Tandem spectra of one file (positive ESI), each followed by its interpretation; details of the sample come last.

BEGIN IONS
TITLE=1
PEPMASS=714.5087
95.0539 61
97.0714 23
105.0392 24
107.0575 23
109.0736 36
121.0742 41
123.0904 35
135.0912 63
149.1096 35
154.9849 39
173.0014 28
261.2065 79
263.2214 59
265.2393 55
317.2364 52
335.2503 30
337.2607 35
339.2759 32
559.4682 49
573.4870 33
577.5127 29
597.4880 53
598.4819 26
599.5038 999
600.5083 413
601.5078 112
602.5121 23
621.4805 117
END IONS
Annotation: Ion formula probably C39H73NO8P+. Estimated probability 0.78. Observed at 386 s.
Fragment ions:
263.2214 = C14H31O4+
261.2065 = C14H29O4+

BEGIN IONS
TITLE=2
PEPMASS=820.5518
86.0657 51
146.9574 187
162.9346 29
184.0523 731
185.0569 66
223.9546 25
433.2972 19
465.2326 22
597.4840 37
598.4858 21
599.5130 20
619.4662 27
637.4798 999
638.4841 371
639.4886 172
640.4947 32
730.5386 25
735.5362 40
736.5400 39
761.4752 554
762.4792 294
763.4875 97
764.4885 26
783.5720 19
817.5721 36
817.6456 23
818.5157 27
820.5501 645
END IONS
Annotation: Ion formula probably C46H79NO9P+. Estimated probability 0.51. Observed at 391 s.
Fragment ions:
820.5501 = C46H79NO9P+ precursor
763.4875 = C43H72O9P+ (loss of C3H7N)
762.4792 = C43H71O9P+•
761.4752 = C43H70O9P+ (loss of C3H9N)

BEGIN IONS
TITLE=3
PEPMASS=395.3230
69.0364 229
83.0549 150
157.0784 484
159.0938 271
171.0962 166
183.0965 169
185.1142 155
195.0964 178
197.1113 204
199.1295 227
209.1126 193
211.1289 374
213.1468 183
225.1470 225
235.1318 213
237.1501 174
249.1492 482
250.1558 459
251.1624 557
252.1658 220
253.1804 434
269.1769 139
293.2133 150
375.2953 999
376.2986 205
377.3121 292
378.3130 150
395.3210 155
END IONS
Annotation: Precursor loses H2O to 377.3121. Observed at 394 s.

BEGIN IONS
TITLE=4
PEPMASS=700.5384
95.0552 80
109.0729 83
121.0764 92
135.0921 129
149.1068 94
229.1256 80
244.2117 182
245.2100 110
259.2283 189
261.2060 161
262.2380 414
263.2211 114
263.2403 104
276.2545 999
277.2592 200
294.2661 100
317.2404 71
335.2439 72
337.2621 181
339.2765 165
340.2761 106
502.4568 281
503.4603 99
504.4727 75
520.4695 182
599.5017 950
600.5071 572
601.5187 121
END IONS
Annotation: A weak lead: HexCer 33:2;O3, C39H73NO9, [M+H]+. Estimated probability 0.54. Observed at 404 s.
Fragment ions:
340.2761 = C24H36O+•
337.2621 = C20H35NO3+•
335.2439 = C17H35O6+
276.2545 = C15H34NO3+
263.2211 = C14H31O4+
262.2380 = C14H32NO3+
261.2060 = C14H29O4+
259.2283 = C18H29N+•
245.2100 = C14H29O3+

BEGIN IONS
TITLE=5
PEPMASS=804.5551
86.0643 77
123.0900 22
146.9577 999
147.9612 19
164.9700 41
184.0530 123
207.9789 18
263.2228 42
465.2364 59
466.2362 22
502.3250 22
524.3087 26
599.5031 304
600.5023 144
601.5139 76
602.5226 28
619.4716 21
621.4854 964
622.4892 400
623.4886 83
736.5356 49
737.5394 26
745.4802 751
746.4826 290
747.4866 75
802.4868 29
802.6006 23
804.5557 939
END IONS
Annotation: Ion formula probably C44H80NNaO8P+. A better scan would help confirm this. Estimated probability 0.69. Observed at 415 s.
Fragment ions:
804.5557 = C44H80NNaO8P+ precursor
745.4802 = C41H71NaO8P+ (loss of C3H9N)
465.2364 = C23H39NaO6P+
263.2228 = C14H31O4+

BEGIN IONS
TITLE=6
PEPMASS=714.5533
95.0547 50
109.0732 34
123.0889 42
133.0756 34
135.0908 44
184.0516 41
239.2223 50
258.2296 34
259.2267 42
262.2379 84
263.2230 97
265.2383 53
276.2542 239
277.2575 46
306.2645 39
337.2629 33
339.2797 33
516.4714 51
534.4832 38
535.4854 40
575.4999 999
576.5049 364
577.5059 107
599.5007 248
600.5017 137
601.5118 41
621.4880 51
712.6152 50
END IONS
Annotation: Ion formula probably C40H76NO9+. Observed at 416 s.

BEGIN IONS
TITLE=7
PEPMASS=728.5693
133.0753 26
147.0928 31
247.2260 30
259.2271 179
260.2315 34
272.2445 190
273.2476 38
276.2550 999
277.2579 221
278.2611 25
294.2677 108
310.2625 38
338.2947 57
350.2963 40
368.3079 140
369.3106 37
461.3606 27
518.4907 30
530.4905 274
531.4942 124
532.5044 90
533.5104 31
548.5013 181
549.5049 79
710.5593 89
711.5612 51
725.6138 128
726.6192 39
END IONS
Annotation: Ion formula probably C41H78NO9+. A better scan would help confirm this. Observed at 425 s.

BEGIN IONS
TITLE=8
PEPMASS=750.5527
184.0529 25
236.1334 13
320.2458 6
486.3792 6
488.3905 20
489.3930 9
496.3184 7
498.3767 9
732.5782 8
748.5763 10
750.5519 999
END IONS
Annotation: Ion formula probably C43H76NO9+. A better scan would help confirm this. Observed at 427 s.

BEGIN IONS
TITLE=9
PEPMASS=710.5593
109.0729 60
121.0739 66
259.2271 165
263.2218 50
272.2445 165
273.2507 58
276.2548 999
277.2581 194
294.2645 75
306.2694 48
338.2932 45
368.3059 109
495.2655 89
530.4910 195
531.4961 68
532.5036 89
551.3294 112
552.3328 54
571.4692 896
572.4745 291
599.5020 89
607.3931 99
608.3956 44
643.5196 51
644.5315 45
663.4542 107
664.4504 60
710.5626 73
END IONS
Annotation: Ion formula probably C41H76NO8+. A better scan would help confirm this. Observed at 428 s.

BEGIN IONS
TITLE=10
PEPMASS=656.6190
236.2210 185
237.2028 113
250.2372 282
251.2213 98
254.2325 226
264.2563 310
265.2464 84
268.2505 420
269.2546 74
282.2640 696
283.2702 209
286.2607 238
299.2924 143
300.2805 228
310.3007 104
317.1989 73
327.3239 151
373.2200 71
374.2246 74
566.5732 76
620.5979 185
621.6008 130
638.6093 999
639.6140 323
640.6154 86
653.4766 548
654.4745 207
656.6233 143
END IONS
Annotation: Likely the lipid Cer 40:0;O4 (C40H81NO5, [M+H]+). Much of the strong signal is not assigned to this ion. Observed at 444 s.

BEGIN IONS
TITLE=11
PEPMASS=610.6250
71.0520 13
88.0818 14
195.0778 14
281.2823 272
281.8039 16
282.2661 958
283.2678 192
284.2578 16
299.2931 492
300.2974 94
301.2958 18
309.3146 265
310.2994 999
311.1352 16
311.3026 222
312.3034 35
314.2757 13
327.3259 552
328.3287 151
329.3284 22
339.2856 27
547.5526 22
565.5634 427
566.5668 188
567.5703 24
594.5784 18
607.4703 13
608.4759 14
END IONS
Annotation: Tentative formulas, best first: C38H80N3O2+ (61% of fragment height). Observed at 446 s.

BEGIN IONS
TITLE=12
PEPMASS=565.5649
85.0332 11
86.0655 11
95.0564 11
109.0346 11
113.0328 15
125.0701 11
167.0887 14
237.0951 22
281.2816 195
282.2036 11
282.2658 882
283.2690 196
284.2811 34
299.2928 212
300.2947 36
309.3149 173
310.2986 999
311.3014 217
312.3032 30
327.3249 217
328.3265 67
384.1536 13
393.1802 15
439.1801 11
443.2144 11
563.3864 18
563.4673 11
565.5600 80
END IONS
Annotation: Tentative formulas, best first: C36H73N2O2+ (51% of fragment height). Observed at 447 s.

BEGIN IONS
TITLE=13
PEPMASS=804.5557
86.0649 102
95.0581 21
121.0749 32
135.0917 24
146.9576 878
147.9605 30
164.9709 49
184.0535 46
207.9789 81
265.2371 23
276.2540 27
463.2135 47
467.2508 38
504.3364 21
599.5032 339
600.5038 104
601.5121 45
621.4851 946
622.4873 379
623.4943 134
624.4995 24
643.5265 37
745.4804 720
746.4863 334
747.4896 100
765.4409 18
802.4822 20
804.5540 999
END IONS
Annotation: A weak lead: PC 36:4, C44H80NO8P, [M+Na]+. A better scan would help confirm this. Estimated probability 0.55. Observed at 452 s.
Fragment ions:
804.5540 = C44H80NNaO8P+ precursor
745.4804 = C41H71NaO8P+ (loss of C3H9N)
164.9709 = C5H3NaO3P+

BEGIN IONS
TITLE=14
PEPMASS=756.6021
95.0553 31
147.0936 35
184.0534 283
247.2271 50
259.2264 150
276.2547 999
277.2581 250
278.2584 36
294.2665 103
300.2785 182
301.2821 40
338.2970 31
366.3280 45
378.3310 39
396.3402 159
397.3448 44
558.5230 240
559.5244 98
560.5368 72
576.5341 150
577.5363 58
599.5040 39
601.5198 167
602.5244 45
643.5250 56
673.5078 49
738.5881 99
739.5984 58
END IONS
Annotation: Likely the lipid HexCer 37:2;O3 (C43H81NO9, [M+H]+). A better scan would help confirm this. Estimated probability 0.76. Observed at 455 s.
Fragment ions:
738.5881 = C43H80NO8+ (loss of H2O)
576.5341 = C37H70NO3+ (loss of C6H12O6)
558.5230 = C37H68NO2+ (loss of C6H14O7)
396.3402 = C28H44O+•
276.2547 = C15H34NO3+
259.2264 = C15H31O3+
247.2271 = C14H31O3+

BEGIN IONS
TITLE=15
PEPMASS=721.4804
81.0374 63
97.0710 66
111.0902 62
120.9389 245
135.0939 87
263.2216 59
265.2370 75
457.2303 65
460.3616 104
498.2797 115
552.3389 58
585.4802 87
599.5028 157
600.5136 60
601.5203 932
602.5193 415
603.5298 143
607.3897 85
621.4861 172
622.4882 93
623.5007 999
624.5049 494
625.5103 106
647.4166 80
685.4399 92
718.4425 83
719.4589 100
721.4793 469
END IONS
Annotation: Ion formula probably C39H71NaO8P+. Observed at 459 s.

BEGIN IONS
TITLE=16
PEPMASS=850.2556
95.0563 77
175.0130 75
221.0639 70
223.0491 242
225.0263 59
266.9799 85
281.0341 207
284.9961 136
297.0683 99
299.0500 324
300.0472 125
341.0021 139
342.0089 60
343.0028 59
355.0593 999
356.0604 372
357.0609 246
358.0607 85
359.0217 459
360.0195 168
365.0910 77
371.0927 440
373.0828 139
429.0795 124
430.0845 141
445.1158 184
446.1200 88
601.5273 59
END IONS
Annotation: Ion formula probably C42H44NO18+. This ion alone may not settle the call. Estimated probability 0.87. Observed at 462 s.
Fragment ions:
445.1158 = C25H19NO7+•
429.0795 = C21H17O10+
371.0927 = C23H15O5+
365.0910 = C10H21O14+
360.0195 = C12H10NO12+
358.0607 = C10H16NO13+
342.0089 = C12H8NO11+
341.0021 = C12H7NO11+•
300.0472 = C12H12O9+•
284.9961 = C6H7NO12+•
281.0341 = C5H13O13+

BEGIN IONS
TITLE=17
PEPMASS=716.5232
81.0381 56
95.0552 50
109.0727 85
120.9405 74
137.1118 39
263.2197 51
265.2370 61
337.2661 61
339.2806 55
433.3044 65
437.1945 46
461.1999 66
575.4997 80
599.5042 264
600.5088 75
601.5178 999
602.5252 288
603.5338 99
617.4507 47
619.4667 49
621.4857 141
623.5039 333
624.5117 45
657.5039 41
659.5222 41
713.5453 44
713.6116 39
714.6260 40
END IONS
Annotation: Ion formula probably C39H75NO8P+. Likely class: Glycerophospholipids. Estimated probability 0.87. Observed at 470 s.
Fragment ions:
624.5117 = C37H71NO4P+ (loss of C2H4O4)
621.4857 = C34H70O7P+ (loss of C5H5NO)
619.4667 = C34H68O7P+ (loss of C5H7NO)
617.4507 = C34H66O7P+ (loss of C5H9NO)
602.5252 = C35H73NO4P+ (loss of C4H2O4)

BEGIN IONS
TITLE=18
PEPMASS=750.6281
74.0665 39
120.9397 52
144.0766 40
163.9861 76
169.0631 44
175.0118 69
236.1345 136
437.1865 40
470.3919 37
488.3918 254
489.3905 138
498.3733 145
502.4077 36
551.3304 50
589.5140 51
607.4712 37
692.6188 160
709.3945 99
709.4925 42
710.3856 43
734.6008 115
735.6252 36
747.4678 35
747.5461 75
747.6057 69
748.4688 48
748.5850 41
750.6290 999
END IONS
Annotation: Ion formula probably C45H84NO7+. A better scan would help confirm this. Observed at 480 s.

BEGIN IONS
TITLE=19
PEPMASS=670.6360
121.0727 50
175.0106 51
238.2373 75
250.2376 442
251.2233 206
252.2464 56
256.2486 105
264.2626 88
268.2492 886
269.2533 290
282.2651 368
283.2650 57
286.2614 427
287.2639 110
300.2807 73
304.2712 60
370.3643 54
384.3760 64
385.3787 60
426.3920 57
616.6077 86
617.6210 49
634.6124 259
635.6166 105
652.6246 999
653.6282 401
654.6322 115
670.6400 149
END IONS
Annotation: Likely the lipid Cer 41:0;O4 (C41H83NO5, [M+H]+). Much of the strong signal is not assigned to this ion. Observed at 490 s.

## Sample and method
Sample origin: Amanita phalloides
Mass spectrometer: impact HD
Material: mushroom fruiting body tissue
Setting: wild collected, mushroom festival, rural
Extract: methanol
Dataset: Mount Pisgah Mushrooms 2019 Samples
Keywords: Mushrooms, Mount Pisgah
